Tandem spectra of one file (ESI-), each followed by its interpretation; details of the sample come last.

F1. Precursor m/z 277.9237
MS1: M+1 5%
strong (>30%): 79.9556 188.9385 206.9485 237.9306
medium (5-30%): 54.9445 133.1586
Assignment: Reads as inorganic or metal-containing ion. Observed at 1.5 min. Collision energy 35.

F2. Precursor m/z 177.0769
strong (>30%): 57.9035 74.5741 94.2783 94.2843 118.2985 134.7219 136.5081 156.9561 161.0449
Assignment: Ion formula probably C7H13O5-. Much of the strong signal is not assigned to this ion. The spectrum may be mixed. Observed at 18.8 min. Collision energy 35.

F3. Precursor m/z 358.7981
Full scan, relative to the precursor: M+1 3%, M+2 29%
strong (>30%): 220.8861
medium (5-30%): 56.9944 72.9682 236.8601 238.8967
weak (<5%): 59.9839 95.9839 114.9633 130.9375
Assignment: Reads as inorganic or metal-containing ion. Observed at 5.2 min. Collision energy 35.

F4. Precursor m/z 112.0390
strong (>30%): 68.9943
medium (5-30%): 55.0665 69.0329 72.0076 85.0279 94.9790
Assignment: Unknown. The spectrum may be mixed. Observed at 11.9 min. Collision energy 35.

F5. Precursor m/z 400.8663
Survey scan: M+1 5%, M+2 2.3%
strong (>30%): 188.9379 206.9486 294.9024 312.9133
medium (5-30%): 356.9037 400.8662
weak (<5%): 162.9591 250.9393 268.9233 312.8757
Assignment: Reads as inorganic or metal-containing ion. Observed at 27.8 min. Collision energy 35.

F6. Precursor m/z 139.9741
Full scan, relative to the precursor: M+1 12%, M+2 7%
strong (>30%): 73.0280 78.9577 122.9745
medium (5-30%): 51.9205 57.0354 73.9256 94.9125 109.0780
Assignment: Unassigned. Observed at 4.3 min. Collision energy 35.

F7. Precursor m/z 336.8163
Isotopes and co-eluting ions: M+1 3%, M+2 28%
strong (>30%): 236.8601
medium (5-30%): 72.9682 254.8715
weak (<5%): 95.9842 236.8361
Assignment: Reads as inorganic or metal-containing ion. Observed at 5.4 min. Collision energy 35.

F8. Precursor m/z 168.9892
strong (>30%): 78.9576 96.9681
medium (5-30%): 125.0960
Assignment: Ion formula C3H6O6P-; adduct and structure open. Observed at 8.2 min. Collision energy 35.

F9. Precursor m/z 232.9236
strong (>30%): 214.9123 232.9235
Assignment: Reads as inorganic or metal-containing ion. Observed at 11.0 min. Collision energy 35.

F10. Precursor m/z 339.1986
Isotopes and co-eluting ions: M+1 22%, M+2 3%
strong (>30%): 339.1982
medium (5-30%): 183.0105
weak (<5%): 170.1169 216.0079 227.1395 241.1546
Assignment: Ion formula probably C19H31O3S-. Observed at 1.6 min. Collision energy 35.

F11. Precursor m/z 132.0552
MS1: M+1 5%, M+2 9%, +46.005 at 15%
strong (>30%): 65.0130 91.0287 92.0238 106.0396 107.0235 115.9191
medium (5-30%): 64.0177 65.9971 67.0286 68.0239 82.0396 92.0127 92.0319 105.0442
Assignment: Mass differences fit HCN to 105.0442. Observed at 23.0 min. Collision energy 35.

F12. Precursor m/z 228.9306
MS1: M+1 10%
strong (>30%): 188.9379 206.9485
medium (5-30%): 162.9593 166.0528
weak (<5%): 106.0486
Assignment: Reads as inorganic or metal-containing ion. Observed at 3.4 min. Collision energy 35.

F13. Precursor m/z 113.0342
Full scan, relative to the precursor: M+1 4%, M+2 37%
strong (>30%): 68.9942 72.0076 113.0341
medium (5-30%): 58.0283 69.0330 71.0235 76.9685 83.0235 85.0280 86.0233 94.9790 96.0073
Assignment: Mass differences fit NH3 to 96.0073, HCN to 86.0233, C2H2O to 71.0235. Observed at 20.8 min. Collision energy 35.

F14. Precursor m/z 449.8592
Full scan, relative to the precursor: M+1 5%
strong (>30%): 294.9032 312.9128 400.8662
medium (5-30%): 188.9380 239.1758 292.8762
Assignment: Reads as inorganic or metal-containing ion. Observed at 23.5 min. Collision energy 35.

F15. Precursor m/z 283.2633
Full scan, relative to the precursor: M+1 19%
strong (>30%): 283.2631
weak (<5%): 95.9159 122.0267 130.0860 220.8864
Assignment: Ion formula C18H35O2-; adduct and structure open. Observed at 4.6 min. Collision energy 35.

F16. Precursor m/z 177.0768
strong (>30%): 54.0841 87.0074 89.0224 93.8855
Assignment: Ion formula probably C7H13O5-. Much of the strong signal is not assigned to this ion. The spectrum may be mixed. Observed at 12.9 min. Collision energy 35.

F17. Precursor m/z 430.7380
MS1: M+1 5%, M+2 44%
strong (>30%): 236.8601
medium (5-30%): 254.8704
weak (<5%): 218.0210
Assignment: Reads as inorganic or metal-containing ion. Observed at 5.6 min. Collision energy 35.

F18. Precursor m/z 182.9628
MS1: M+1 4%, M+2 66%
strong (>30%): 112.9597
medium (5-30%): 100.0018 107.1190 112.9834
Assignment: Reads as inorganic or metal-containing ion. Observed at 25.3 min. Collision energy 35.

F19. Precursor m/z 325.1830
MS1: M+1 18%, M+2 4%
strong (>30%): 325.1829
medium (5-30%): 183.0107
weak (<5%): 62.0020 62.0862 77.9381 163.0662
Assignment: Ion formula probably C18H29O3S-. Observed at 2.8 min. Collision energy 35.

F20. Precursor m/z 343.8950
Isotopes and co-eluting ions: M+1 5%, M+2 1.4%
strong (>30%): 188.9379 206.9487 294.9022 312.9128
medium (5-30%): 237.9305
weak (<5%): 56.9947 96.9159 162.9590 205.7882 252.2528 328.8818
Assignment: Reads as inorganic or metal-containing ion. Observed at 23.2 min. Collision energy 35.

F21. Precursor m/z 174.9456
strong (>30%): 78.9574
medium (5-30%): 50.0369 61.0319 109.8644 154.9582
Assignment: Reads as inorganic or metal-containing ion. The spectrum may be mixed. Observed at 9.4 min. Collision energy 35.

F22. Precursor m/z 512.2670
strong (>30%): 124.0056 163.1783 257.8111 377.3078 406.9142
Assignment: Ion formula probably C26H42NO7S-. Much of the strong signal is not assigned to this ion. Observed at 1.8 min. Collision energy 35.

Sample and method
Species: Mus musculus
Acquired on: Thermo Q Exactive Orbitrap
Method: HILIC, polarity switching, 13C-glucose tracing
Genotype: Akita (diabetic dam)
Material: placenta
Sample: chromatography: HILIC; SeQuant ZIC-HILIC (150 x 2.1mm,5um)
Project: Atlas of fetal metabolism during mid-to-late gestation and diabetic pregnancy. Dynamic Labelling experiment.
